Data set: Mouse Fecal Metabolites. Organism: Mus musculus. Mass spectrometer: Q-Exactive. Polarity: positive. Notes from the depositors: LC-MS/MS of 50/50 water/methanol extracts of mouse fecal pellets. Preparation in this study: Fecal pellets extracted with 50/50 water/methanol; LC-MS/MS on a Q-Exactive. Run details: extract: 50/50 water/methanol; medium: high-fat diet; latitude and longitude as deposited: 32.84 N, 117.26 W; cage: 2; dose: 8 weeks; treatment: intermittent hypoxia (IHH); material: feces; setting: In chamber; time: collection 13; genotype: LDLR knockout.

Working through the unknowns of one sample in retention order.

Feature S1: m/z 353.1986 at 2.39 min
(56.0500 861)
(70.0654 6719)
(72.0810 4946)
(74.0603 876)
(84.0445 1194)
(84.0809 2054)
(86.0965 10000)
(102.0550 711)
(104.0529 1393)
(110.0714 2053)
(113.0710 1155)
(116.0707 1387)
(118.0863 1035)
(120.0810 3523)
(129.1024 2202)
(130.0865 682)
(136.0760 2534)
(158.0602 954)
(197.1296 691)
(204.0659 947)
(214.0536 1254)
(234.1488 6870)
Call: Small ions: 120.0810 C8H10N+, 118.0863 C5H12NO2+, 116.0707 C5H10NO2+, 113.0710 C5H9N2O+, 102.0550 C4H8NO2+, 86.0965 C5H12N+, 84.0809 C5H10N+, 84.0445 C4H6NO+, 74.0603 C3H8NO+, 72.0810 C4H10N+, 70.0654 C4H8N+, 56.0500 C3H6N+. Possible markers: 120.0810 (phenylalanine immonium), 86.0965 (leucine or isoleucine immonium), 84.0809 (lysine or pipecolate immonium). Formula: undetermined. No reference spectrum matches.

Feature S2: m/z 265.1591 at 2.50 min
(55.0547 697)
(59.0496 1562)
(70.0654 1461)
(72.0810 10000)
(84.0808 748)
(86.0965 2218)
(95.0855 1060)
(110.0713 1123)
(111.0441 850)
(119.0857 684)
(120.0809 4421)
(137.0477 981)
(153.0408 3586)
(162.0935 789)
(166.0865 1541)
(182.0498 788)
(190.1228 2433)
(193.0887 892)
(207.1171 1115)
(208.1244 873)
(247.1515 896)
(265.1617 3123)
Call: Small ions: 119.0857 C9H11+, 95.0855 C7H11+, 86.0965 C5H12N+, 84.0808 C5H10N+, 72.0810 C4H10N+, 70.0654 C4H8N+, 59.0496 C3H7O+, 55.0547 C4H7+. Possible markers: 86.0965 (leucine or isoleucine immonium). Formula: undetermined. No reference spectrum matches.

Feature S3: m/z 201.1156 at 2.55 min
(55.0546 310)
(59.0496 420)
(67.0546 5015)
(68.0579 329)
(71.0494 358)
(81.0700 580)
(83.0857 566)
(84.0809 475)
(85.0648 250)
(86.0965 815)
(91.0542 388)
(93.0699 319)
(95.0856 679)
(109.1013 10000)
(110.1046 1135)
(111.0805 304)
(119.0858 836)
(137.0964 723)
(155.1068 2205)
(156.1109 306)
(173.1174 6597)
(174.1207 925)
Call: Small ions: 109.1013 C8H13+, 95.0856 C7H11+, 86.0965 C5H12N+, 83.0857 C6H11+, 81.0700 C6H9+, 67.0546 C5H7+. Formula: undetermined. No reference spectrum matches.

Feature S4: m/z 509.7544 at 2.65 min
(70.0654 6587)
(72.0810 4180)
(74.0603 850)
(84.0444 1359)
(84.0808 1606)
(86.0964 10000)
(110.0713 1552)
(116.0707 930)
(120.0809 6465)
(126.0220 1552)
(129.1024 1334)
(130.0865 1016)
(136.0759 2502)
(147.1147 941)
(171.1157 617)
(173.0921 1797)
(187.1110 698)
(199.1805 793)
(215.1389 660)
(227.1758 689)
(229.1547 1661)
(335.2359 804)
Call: Small ions: 120.0809 C8H10N+, 116.0707 C5H10NO2+, 86.0964 C5H12N+, 84.0808 C5H10N+, 84.0444 C4H6NO+, 74.0603 C3H8NO+, 72.0810 C4H10N+, 70.0654 C4H8N+. Possible markers: 120.0809 (phenylalanine immonium), 86.0964 (leucine or isoleucine immonium), 84.0808 (lysine or pipecolate immonium). Formula: undetermined. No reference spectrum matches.

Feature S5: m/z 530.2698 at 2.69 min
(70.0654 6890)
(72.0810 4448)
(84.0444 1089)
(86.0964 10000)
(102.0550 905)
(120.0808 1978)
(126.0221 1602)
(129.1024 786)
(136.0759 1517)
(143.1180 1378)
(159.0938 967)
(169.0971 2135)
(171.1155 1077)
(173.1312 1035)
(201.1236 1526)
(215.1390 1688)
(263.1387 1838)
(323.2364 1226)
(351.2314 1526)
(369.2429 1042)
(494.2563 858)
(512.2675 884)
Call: Small ions: 120.0808 C8H10N+, 102.0550 C4H8NO2+, 86.0964 C5H12N+, 84.0444 C4H6NO+, 72.0810 C4H10N+, 70.0654 C4H8N+. Possible markers: 120.0808 (phenylalanine immonium), 86.0964 (leucine or isoleucine immonium), 70.0654 (proline immonium). Formula: undetermined. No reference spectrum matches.

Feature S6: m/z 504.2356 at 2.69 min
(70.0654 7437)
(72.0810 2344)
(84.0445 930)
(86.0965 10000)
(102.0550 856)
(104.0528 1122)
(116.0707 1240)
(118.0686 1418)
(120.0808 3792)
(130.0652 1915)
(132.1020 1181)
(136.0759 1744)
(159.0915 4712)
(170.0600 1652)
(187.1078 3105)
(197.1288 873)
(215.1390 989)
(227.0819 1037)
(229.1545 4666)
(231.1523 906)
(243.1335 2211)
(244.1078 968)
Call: Small ions: 159.0915 C10H11N2+, 130.0652 C9H8N+, 120.0808 C8H10N+, 116.0707 C5H10NO2+, 102.0550 C4H8NO2+, 86.0965 C5H12N+, 84.0445 C4H6NO+, 72.0810 C4H10N+, 70.0654 C4H8N+. Possible markers: 159.0915 (tryptophan immonium), 130.0652 (indole methylene), 120.0808 (phenylalanine immonium). Formula: undetermined. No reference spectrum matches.

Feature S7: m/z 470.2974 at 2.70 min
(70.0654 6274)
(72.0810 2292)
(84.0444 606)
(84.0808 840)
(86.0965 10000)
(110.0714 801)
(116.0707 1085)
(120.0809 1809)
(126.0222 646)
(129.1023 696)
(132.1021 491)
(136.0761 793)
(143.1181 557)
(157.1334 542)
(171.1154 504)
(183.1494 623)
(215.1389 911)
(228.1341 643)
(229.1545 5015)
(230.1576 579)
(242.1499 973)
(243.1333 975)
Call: Tentatively CCC(C)C(NC(=O)C1CCCN1C(=O)C(CCC(N)=O)NC(=O)C(N)CC(C)C)C(=O)O or a related isomer (C22H39N5O6, [M+H]+).
Peak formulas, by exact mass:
- 243.1333 = C11H19N2O4+
- 242.1499 = C11H20N3O3+
- 229.1545 = C11H21N2O3+
- 228.1341 = C10H18N3O3+
- 215.1389 = C10H19N2O3+
- 183.1494 = C10H19N2O+
- 157.1334 = C8H17N2O+
- 143.1181 = C7H15N2O+
- 136.0761 = C8H10NO+
- 132.1021 = C6H14NO2+
- 129.1023 = C6H13N2O+
- 120.0809 = C8H10N+
- 116.0707 = C5H10NO2+
- 110.0714 = C5H8N3+
- 86.0965 = C5H12N+
- 84.0808 = C5H10N+
- 84.0444 = C4H6NO+
- 72.0810 = C4H10N+
- 70.0654 = C4H8N+

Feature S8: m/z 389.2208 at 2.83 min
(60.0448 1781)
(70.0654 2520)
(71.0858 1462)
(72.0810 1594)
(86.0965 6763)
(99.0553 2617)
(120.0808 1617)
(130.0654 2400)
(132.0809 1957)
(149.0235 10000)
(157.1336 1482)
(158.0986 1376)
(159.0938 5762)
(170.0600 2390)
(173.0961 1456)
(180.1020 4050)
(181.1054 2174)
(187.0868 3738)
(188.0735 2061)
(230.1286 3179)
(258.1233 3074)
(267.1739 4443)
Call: Best ion formula, uncertain: C20H29N4O4+. A better scan would help confirm this.
Peak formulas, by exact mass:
- 258.1233 = C14H16N3O2+
- 230.1286 = C13H16N3O+
- 187.0868 = C11H11N2O+
- 180.1020 = C10H14NO2+
- 173.0961 = C12H13O+
- 170.0600 = C11H8NO+
- 157.1336 = C8H17N2O+
- 149.0235 = C8H5O3+
- 132.0809 = C9H10N+
- 130.0654 = C9H8N+
- 120.0808 = C8H10N+
- 99.0553 = C4H7N2O+
- 86.0965 = C5H12N+
- 72.0810 = C4H10N+
- 71.0858 = C5H11+
- 70.0654 = C4H8N+
- 60.0448 = C2H6NO+

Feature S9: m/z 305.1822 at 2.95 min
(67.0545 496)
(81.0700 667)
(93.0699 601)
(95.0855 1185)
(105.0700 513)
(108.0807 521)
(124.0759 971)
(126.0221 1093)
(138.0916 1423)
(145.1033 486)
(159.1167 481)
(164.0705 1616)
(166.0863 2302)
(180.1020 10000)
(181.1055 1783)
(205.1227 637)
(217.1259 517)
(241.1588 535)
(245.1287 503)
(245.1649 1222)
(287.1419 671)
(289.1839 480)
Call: Small ions: 108.0807 C7H10N+, 105.0700 C8H9+, 95.0855 C7H11+, 93.0699 C7H9+, 81.0700 C6H9+. Ranked ion formulas (unconfirmed): C12H25N4O5+ 0.17. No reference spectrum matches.

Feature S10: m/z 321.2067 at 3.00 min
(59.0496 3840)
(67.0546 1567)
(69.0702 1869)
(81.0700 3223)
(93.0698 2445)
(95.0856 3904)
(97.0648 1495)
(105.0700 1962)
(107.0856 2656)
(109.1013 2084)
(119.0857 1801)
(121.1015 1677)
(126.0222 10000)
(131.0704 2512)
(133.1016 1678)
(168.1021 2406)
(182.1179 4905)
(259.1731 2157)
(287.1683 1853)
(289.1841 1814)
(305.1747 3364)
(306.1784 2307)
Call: Small ions: 133.1016 C10H13+, 121.1015 C9H13+, 119.0857 C9H11+, 109.1013 C8H13+, 107.0856 C8H11+, 105.0700 C8H9+, 95.0856 C7H11+, 93.0698 C7H9+, 81.0700 C6H9+, 69.0702 C5H9+, 67.0546 C5H7+, 59.0496 C3H7O+. Formula: undetermined. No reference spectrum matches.

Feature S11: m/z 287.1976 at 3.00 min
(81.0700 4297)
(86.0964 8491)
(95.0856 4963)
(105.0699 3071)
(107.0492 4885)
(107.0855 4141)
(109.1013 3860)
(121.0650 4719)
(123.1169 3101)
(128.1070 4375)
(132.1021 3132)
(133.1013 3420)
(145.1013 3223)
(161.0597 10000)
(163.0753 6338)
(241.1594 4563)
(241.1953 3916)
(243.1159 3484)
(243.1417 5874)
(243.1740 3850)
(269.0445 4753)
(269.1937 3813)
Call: Small ions: 133.1013 C10H13+, 123.1169 C9H15+, 109.1013 C8H13+, 107.0855 C8H11+, 105.0699 C8H9+, 95.0856 C7H11+, 86.0964 C5H12N+, 81.0700 C6H9+. Possible markers: 86.0964 (leucine or isoleucine immonium). Formula: undetermined. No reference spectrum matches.

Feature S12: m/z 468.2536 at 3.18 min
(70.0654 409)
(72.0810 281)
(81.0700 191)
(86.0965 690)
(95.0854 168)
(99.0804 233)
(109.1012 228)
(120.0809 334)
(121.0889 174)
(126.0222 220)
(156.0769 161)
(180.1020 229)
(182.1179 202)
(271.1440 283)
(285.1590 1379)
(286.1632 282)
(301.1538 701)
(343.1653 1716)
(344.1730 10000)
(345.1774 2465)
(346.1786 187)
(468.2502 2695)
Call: The ion is C31H34NO3+. May be an in-source fragment. Much of the strong signal is not assigned to this ion.

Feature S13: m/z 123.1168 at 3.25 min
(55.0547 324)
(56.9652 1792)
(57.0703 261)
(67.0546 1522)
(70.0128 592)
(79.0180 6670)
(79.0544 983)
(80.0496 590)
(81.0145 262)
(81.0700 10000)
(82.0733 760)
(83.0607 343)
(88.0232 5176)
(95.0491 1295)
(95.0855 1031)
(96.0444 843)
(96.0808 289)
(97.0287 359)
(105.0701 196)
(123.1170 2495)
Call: The ion is C9H15+.

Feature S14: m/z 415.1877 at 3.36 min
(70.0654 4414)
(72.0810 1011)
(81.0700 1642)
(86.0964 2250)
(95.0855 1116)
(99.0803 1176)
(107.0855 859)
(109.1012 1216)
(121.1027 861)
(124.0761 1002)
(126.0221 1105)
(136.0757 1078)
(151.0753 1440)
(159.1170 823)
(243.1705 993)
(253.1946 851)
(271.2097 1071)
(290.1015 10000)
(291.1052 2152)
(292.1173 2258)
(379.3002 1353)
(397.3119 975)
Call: Small ions: 159.1170 C12H15+, 109.1012 C8H13+, 107.0855 C8H11+, 95.0855 C7H11+, 86.0964 C5H12N+, 81.0700 C6H9+, 72.0810 C4H10N+, 70.0654 C4H8N+. Possible markers: 86.0964 (leucine or isoleucine immonium), 70.0654 (proline immonium). Formula: undetermined. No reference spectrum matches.

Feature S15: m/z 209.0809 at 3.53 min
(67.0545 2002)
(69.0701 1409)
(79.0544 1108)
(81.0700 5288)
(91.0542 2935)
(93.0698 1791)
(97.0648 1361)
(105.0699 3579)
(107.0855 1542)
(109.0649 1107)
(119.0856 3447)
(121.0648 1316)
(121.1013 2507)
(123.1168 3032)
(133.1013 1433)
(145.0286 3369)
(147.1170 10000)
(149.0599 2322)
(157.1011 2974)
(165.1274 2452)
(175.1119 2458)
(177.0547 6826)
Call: The ion is C11H13O4+.
Peak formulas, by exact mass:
- 177.0547 = C10H9O3+
- 149.0599 = C9H9O2+
- 145.0286 = C9H5O2+
- 121.1013 = C9H13+
- 121.0648 = C8H9O+
- 119.0856 = C9H11+
- 109.0649 = C7H9O+
- 107.0855 = C8H11+
- 105.0699 = C8H9+
- 97.0648 = C6H9O+
- 93.0698 = C7H9+
- 91.0542 = C7H7+
- 81.0700 = C6H9+
- 79.0544 = C6H7+
- 69.0701 = C5H9+
- 67.0545 = C5H7+
Possible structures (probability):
- Genipin, COC(=O)C1=COC(O)C2C(CO)=CCC12 as [M+H-H2O]+ 15%
- dimethyl cyclohepta-2,4,6-triene-1,2-dicarboxylate, COC(=O)C1=CC=CC=CC1C(=O)OC as [M+H]+ 5%
- COC(=O)C1=COC(O)C2C(OC)=CCC12 as [M+H-H2O]+ 5%
- none of these 75%

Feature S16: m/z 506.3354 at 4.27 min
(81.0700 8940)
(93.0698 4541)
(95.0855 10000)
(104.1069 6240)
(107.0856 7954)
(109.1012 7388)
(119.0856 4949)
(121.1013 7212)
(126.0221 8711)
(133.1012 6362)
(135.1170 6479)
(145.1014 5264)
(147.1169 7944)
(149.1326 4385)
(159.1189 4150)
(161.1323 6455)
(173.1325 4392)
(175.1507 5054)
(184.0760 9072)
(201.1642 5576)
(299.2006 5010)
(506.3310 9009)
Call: Small ions: 173.1325 C13H17+, 161.1323 C12H17+, 149.1326 C11H17+, 147.1169 C11H15+, 145.1014 C11H13+, 135.1170 C10H15+, 133.1012 C10H13+, 121.1013 C9H13+, 119.0856 C9H11+, 109.1012 C8H13+, 107.0856 C8H11+, 104.1069 C5H14NO+, 95.0855 C7H11+, 93.0698 C7H9+, 81.0700 C6H9+. Possible markers: 104.1069 (choline). Formula: undetermined. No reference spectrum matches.

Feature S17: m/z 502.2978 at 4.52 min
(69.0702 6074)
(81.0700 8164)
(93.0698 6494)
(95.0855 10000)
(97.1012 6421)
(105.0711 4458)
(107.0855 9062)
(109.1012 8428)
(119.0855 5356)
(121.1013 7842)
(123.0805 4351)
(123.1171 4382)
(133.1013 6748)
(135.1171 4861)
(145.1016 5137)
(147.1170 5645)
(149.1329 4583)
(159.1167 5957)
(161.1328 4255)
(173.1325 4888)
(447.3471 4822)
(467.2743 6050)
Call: Small ions: 173.1325 C13H17+, 161.1328 C12H17+, 159.1167 C12H15+, 149.1329 C11H17+, 147.1170 C11H15+, 145.1016 C11H13+, 135.1171 C10H15+, 133.1013 C10H13+, 123.1171 C9H15+, 121.1013 C9H13+, 119.0855 C9H11+, 109.1012 C8H13+, 107.0855 C8H11+, 97.1012 C7H13+, 95.0855 C7H11+, 93.0698 C7H9+, 81.0700 C6H9+, 69.0702 C5H9+. Ranked ion formulas (unconfirmed): C29H44NO4S+ 0.22. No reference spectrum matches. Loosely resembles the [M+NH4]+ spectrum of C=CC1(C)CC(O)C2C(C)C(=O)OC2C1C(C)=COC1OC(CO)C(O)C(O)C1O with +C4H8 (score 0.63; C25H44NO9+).

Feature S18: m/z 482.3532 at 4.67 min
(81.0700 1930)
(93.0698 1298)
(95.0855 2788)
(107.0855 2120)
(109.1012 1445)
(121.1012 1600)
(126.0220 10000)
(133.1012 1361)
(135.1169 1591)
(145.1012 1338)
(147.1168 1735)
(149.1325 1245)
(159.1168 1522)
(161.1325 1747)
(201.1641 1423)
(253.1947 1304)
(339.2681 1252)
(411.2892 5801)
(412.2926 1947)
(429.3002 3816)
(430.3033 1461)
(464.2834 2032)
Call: Small ions: 161.1325 C12H17+, 159.1168 C12H15+, 149.1325 C11H17+, 147.1168 C11H15+, 145.1012 C11H13+, 135.1169 C10H15+, 133.1012 C10H13+, 121.1012 C9H13+, 109.1012 C8H13+, 107.0855 C8H11+, 95.0855 C7H11+, 93.0698 C7H9+, 81.0700 C6H9+. Formula: undetermined. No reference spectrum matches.

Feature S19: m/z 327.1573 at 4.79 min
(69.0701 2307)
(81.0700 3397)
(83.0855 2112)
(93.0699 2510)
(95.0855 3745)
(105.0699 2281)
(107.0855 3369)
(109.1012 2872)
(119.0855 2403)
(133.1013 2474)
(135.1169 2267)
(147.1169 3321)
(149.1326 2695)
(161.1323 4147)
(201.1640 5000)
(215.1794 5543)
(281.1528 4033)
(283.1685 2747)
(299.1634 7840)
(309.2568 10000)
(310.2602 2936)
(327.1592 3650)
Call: The ion is C20H23O4+. A better scan would help confirm this.
Peak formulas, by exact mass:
- 327.1592 = C20H23O4+ precursor
- 299.1634 = C19H23O3+
- 283.1685 = C19H23O2+
- 281.1528 = C19H21O2+
- 161.1323 = C12H17+
- 149.1326 = C11H17+
- 147.1169 = C11H15+
- 135.1169 = C10H15+
- 133.1013 = C10H13+
- 119.0855 = C9H11+
- 109.1012 = C8H13+
- 107.0855 = C8H11+
- 105.0699 = C8H9+
- 95.0855 = C7H11+
- 93.0699 = C7H9+
- 83.0855 = C6H11+
- 81.0700 = C6H9+
- 69.0701 = C5H9+
Possible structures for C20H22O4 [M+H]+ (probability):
- triptonolide, CC(C)c1ccc2c(c1O)C(=O)CC1C3=C(CCC21C)C(=O)OC3 19%
- CC(C)C1=CC2=CC3OC(=O)C4(C)CCC=C(C2=C(O)C1=O)C34C 9%
- CC(C)c1cc2c(cc1O)C1(C)CCCC3(C)C(=O)OC(=C31)C2=O 7%
- Triptoquinonide, CC(C)C1=CC(=O)C2=C(CCC3C4=C(CCC23C)C(=O)OC4)C1=O 4%
- none of these 61%

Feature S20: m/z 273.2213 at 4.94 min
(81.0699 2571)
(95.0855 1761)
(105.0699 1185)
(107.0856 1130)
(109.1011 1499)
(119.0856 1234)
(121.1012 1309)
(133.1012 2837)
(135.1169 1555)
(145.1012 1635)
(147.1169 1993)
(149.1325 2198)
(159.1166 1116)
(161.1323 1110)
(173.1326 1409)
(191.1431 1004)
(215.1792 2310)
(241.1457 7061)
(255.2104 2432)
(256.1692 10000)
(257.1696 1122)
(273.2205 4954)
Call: The ion is C19H29O+. Class: Steroids and steroid derivatives.
Peak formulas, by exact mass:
- 273.2205 = C19H29O+ precursor
- 255.2104 = C19H27+
- 215.1792 = C16H23+
- 191.1431 = C13H19O+
- 173.1326 = C13H17+
- 161.1323 = C12H17+
- 159.1166 = C12H15+
- 149.1325 = C11H17+
- 147.1169 = C11H15+
- 145.1012 = C11H13+
- 135.1169 = C10H15+
- 133.1012 = C10H13+
- 121.1012 = C9H13+
- 119.0856 = C9H11+
- 109.1011 = C8H13+
- 107.0856 = C8H11+
- 105.0699 = C8H9+
- 95.0855 = C7H11+
- 81.0699 = C6H9+

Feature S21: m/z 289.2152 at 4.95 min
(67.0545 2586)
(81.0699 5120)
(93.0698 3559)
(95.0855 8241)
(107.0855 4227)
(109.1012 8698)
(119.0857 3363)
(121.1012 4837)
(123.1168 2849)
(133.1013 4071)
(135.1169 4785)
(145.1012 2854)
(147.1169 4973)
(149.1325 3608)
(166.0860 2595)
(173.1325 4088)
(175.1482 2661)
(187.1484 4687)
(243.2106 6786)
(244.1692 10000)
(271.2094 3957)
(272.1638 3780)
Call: Losses from the precursor: CH2O2 to 243.2106. Small ions: 173.1325 C13H17+, 149.1325 C11H17+, 147.1169 C11H15+, 145.1012 C11H13+, 135.1169 C10H15+, 133.1013 C10H13+, 123.1168 C9H15+, 121.1012 C9H13+, 119.0857 C9H11+, 109.1012 C8H13+, 107.0855 C8H11+, 95.0855 C7H11+, 93.0698 C7H9+, 81.0699 C6H9+, 67.0545 C5H7+. Formula: undetermined. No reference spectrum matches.

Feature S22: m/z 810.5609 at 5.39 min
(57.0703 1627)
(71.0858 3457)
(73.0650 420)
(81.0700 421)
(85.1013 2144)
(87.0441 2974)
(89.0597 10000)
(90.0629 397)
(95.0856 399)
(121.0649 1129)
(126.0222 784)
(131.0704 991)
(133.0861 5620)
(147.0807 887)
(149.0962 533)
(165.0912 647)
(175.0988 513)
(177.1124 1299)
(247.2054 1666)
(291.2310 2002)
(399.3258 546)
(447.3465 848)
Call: Best ion formula, uncertain: C41H80NO14+. A better scan would help confirm this.
Peak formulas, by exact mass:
- 399.3258 = C27H43O2+
- 291.2310 = C19H31O2+
- 247.2054 = C17H27O+
- 177.1124 = C8H17O4+
- 165.0912 = C10H13O2+
- 149.0962 = C10H13O+
- 147.0807 = C10H11O+
- 133.0861 = C6H13O3+
- 131.0704 = C6H11O3+
- 121.0649 = C8H9O+
- 89.0597 = C4H9O2+
- 87.0441 = C4H7O2+
- 85.1013 = C6H13+
- 81.0700 = C6H9+
- 73.0650 = C4H9O+
- 71.0858 = C5H11+
- 57.0703 = C4H9+
Possible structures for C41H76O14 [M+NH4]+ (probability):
- CCCCCCCCCc1ccc(OCCOCCOCCOCCOCCOCCOCCOCCOCCOCCOCCOCCOCCO)cc1 28%
- none of these 72%
